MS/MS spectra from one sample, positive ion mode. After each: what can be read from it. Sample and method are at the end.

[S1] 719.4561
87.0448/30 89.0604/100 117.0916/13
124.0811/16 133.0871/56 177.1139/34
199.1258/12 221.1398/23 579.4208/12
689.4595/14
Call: By mass alone: 117.0916 C6H13O2+, 89.0604 C4H9O2+. Possible markers: 89.0604 (polyethylene glycol unit). Formula: undetermined. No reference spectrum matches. The spectrum may be mixed. Eluted at 1.3 min. CE 35.

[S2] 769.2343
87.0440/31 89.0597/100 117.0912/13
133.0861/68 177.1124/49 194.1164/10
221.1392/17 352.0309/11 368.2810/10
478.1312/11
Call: By mass alone: 117.0912 C6H13O2+, 89.0597 C4H9O2+, 87.0440 C4H7O2+. Possible markers: 89.0597 (polyethylene glycol unit). Formula: undetermined. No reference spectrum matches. Eluted at 1.3 min. CE 35.

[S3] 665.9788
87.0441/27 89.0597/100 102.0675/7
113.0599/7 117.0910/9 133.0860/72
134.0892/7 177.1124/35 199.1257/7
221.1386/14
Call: By mass alone: 117.0910 C6H13O2+, 113.0599 C6H9O2+, 89.0597 C4H9O2+, 87.0441 C4H7O2+. Possible markers: 89.0597 (polyethylene glycol unit). Formula: undetermined. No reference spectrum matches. The spectrum may be mixed. Eluted at 1.3 min. CE 35.

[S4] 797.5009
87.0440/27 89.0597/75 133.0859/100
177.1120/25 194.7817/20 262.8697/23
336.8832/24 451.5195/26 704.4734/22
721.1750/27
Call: By mass alone: 89.0597 C4H9O2+, 87.0440 C4H7O2+. Possible markers: 89.0597 (polyethylene glycol unit). Formula: undetermined. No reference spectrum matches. Eluted at 1.3 min. CE 35.

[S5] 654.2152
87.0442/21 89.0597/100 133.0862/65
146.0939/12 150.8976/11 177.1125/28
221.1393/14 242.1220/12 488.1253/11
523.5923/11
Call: By mass alone: 89.0597 C4H9O2+, 87.0442 C4H7O2+. Possible markers: 89.0597 (polyethylene glycol unit). Formula: undetermined. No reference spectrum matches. Eluted at 1.3 min. CE 35.

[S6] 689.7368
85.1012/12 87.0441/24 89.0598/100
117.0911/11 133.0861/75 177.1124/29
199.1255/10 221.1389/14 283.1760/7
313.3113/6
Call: By mass alone: 117.0911 C6H13O2+, 89.0598 C4H9O2+, 87.0441 C4H7O2+, 85.1012 C6H13+. Possible markers: 89.0598 (polyethylene glycol unit). Formula: undetermined. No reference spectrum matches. Eluted at 1.3 min. CE 35.

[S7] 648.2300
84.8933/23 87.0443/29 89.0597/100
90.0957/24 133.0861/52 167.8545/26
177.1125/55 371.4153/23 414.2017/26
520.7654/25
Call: By mass alone: 89.0597 C4H9O2+, 87.0443 C4H7O2+. Possible markers: 89.0597 (polyethylene glycol unit). Formula: undetermined. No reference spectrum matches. Eluted at 1.4 min. CE 35.

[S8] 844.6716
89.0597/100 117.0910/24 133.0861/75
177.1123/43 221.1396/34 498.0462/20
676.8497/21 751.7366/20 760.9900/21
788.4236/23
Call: By mass alone: 117.0910 C6H13O2+, 89.0597 C4H9O2+. Possible markers: 89.0597 (polyethylene glycol unit). Formula: undetermined. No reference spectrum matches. The spectrum may be mixed. Eluted at 1.4 min. CE 35.

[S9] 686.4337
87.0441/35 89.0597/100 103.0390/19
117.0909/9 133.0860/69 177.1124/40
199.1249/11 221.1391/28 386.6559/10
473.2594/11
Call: Ranked ion formulas (unconfirmed): C32H64NO14+ (76% of fragment height). If right, neutral C32H60O14, [M+NH4]+. Assuming C32H64NO14+: main product ions: 473.2594 C20H41O12+, 221.1391 C10H21O5+, 177.1124 C8H17O4+, 117.0909 C6H13O2+, 103.0390 C4H7O3+, 89.0597 C4H9O2+, 87.0441 C4H7O2+. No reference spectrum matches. Eluted at 1.4 min. CE 35.

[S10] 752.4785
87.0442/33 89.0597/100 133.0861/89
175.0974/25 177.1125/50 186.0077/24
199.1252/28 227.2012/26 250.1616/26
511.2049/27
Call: By mass alone: 89.0597 C4H9O2+, 87.0442 C4H7O2+. Possible markers: 89.0597 (polyethylene glycol unit). Formula: undetermined. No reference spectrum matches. Eluted at 1.4 min. CE 35.

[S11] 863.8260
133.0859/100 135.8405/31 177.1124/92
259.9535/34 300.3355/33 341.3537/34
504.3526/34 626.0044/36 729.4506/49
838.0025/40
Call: Formula: undetermined. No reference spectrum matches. Eluted at 1.4 min. CE 35.

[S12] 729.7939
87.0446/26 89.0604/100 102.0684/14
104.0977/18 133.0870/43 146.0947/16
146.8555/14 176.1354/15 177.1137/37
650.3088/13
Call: By mass alone: 89.0604 C4H9O2+, 87.0446 C4H7O2+. Possible markers: 89.0604 (polyethylene glycol unit). Formula: undetermined. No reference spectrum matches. Eluted at 1.4 min. CE 35.

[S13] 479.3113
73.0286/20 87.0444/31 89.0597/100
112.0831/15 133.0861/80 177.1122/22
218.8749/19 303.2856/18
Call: By mass alone: 89.0597 C4H9O2+, 87.0444 C4H7O2+, 73.0286 C3H5O2+. Possible markers: 89.0597 (polyethylene glycol unit). Ranked ion formulas (unconfirmed): C26H43N2O6+ (73% of fragment height). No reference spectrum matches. Eluted at 1.4 min. CE 35.

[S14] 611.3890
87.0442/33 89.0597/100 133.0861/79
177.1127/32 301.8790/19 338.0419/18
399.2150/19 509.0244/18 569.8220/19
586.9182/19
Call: By mass alone: 89.0597 C4H9O2+, 87.0442 C4H7O2+. Possible markers: 89.0597 (polyethylene glycol unit). Formula: undetermined. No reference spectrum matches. The spectrum may be mixed. Eluted at 1.4 min. CE 35.

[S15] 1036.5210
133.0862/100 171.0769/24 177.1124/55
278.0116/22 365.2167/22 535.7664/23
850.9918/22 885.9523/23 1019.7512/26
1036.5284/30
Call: By mass alone: 171.0769 C7H11N2O3+. Formula: undetermined. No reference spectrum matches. Eluted at 1.5 min. CE 35.

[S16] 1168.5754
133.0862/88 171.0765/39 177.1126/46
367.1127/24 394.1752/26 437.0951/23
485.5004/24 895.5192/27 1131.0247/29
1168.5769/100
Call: By mass alone: 171.0765 C7H11N2O3+. Formula: undetermined. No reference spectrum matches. Eluted at 1.5 min. CE 35.

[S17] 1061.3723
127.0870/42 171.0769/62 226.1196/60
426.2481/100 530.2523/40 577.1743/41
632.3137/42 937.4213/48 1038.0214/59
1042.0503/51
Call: By mass alone: 171.0769 C7H11N2O3+, 127.0870 C6H11N2O+. Formula: undetermined. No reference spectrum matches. Eluted at 1.5 min. CE 35.

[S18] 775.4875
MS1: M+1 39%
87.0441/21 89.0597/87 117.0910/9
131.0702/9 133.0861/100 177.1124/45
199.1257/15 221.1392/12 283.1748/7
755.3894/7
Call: By mass alone: 131.0702 C6H11O3+, 117.0910 C6H13O2+, 89.0597 C4H9O2+, 87.0441 C4H7O2+. Possible markers: 89.0597 (polyethylene glycol unit). Formula: undetermined. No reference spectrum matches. Eluted at 1.5 min. CE 35.

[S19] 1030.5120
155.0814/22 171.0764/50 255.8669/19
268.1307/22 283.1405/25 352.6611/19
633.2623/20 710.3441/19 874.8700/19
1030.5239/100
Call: By mass alone: 171.0764 C7H11N2O3+, 155.0814 C7H11N2O2+. Formula: undetermined. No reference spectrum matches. Eluted at 1.5 min. CE 35.

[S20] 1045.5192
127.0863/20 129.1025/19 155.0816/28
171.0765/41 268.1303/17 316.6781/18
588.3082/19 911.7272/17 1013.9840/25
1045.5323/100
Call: By mass alone: 171.0765 C7H11N2O3+, 155.0816 C7H11N2O2+, 129.1025 C6H13N2O+. Formula: undetermined. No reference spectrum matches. Eluted at 1.5 min. CE 35.

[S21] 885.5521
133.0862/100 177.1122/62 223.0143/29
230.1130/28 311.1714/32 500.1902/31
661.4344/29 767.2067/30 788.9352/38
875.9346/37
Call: Formula: undetermined. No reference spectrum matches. The spectrum may be mixed. Eluted at 1.5 min. CE 35.

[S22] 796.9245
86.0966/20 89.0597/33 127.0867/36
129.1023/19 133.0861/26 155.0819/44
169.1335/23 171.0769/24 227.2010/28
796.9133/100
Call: By mass alone: 171.0769 C7H11N2O3+, 169.1335 C9H17N2O+, 155.0819 C7H11N2O2+, 129.1023 C6H13N2O+, 127.0867 C6H11N2O+, 89.0597 C4H9O2+, 86.0966 C5H12N+. Possible markers: 89.0597 (polyethylene glycol unit), 86.0966 (leucine or isoleucine immonium). Formula: undetermined. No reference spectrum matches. Eluted at 1.6 min. CE 35.

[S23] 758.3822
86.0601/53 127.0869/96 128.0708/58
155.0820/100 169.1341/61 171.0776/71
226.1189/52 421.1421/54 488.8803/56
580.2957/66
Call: Ion formula probably C38H56N5O9S+. Eluted at 1.6 min. CE 35.
Annotated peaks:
421.1421 C20H25N2O6S+
226.1189 C10H16N3O3+
169.1341 C9H17N2O+
155.0820 C7H11N2O2+
128.0708 C6H10NO2+
127.0869 C6H11N2O+
86.0601 C4H8NO+
Ranked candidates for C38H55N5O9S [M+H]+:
Vaniprevir, CCC1CC1(NC(=O)C1CC2CN1C(=O)C(C(C)(C)C)N=C(O)OCC(C)(C)CCCCc1cccc3c1CN(C3)C(=O)O2)C(=O)NS(=O)(=O)C1CC1 32%
other 68%

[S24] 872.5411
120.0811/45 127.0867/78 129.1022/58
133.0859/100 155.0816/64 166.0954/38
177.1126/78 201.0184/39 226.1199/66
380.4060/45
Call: By mass alone: 155.0816 C7H11N2O2+, 129.1022 C6H13N2O+, 127.0867 C6H11N2O+, 120.0811 C8H10N+. Possible markers: 120.0811 (phenylalanine immonium). Formula: undetermined. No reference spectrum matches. Eluted at 1.6 min. CE 35.

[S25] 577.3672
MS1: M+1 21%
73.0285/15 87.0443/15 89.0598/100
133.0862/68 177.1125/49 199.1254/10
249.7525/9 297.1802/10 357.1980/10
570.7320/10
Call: By mass alone: 89.0598 C4H9O2+, 87.0443 C4H7O2+, 73.0285 C3H5O2+. Possible markers: 89.0598 (polyethylene glycol unit). Formula: undetermined. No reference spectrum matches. Eluted at 1.6 min. CE 35.

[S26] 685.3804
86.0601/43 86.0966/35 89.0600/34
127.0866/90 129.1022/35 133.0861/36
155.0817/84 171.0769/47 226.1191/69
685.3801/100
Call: By mass alone: 171.0769 C7H11N2O3+, 155.0817 C7H11N2O2+, 129.1022 C6H13N2O+, 127.0866 C6H11N2O+, 89.0600 C4H9O2+, 86.0966 C5H12N+, 86.0601 C4H8NO+. Possible markers: 89.0600 (polyethylene glycol unit), 86.0966 (leucine or isoleucine immonium). Formula: undetermined. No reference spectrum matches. Eluted at 1.6 min. CE 35.

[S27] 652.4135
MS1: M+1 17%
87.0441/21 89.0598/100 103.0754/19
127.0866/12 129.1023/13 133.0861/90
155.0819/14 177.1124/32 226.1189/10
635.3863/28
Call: Tentatively HO-PEG14-OH, OCCOCCOCCOCCOCCOCCOCCOCCOCCOCCOCCOCCOCCOCCO (C28H58O15, [M+NH4]+). Eluted at 1.6 min. CE 35.
Annotated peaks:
635.3863 C28H59O15+
177.1124 C8H17O4+
103.0754 C5H11O2+
89.0598 C4H9O2+
87.0441 C4H7O2+
Ranked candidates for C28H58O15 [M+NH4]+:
HO-PEG14-OH, OCCOCCOCCOCCOCCOCCOCCOCCOCCOCCOCCOCCOCCOCCO 58%
other 42%

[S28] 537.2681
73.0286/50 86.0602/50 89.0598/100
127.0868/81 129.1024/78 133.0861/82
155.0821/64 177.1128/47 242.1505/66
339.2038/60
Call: By mass alone: 155.0821 C7H11N2O2+, 129.1024 C6H13N2O+, 127.0868 C6H11N2O+, 89.0598 C4H9O2+, 86.0602 C4H8NO+, 73.0286 C3H5O2+. Possible markers: 89.0598 (polyethylene glycol unit). Ranked ion formulas (unconfirmed): C24H37N6O8+ (96% of fragment height). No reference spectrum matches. Eluted at 1.6 min. CE 35.

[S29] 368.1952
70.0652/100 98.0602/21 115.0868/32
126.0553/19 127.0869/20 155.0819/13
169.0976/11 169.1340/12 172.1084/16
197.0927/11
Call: Ion C16H26N5O5+, likely [M+H]+ of C16H25N5O5; structure open. Eluted at 1.6 min. CE 35.
Annotated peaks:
197.0927 C9H13N2O3+
172.1084 C7H14N3O2+
169.1340 C9H17N2O+
169.0976 C8H13N2O2+
155.0819 C7H11N2O2+
127.0869 C6H11N2O+
126.0553 C6H8NO2+
115.0868 C5H11N2O+
98.0602 C5H8NO+
70.0652 C4H8N+
Ranked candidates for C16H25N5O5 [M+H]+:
CC(NC(=O)C1CCCN1C=O)C(=O)NCC(=O)N1CCCC1C(N)=O (in silico) 20%
other 80%

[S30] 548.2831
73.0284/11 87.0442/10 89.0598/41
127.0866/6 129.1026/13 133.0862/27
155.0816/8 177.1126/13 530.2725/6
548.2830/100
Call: Ranked ion formulas (unconfirmed): C24H42N3O11+ (82% of fragment height). If right, neutral C24H41N3O11, [M+H]+. Assuming C24H42N3O11+: main product ions: 530.2725 C24H40N3O10+, 177.1126 C8H17O4+, 155.0816 C7H11N2O2+, 129.1026 C6H13N2O+, 127.0866 C6H11N2O+, 89.0598 C4H9O2+, 87.0442 C4H7O2+, 73.0284 C3H5O2+. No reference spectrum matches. The spectrum may be mixed. Eluted at 1.7 min. CE 35.

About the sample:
Organism or sample type: Homo sapiens
Acquired on: Obitrap ID-X Tribrid
Study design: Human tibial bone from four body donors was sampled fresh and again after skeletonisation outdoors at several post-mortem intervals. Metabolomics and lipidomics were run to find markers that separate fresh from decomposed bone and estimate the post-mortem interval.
Decomposition stage: Fresh
Material: tibial bone
Time: 2-10 days (fresh, pre-placement)
Clinical group: deceased body donor
Method: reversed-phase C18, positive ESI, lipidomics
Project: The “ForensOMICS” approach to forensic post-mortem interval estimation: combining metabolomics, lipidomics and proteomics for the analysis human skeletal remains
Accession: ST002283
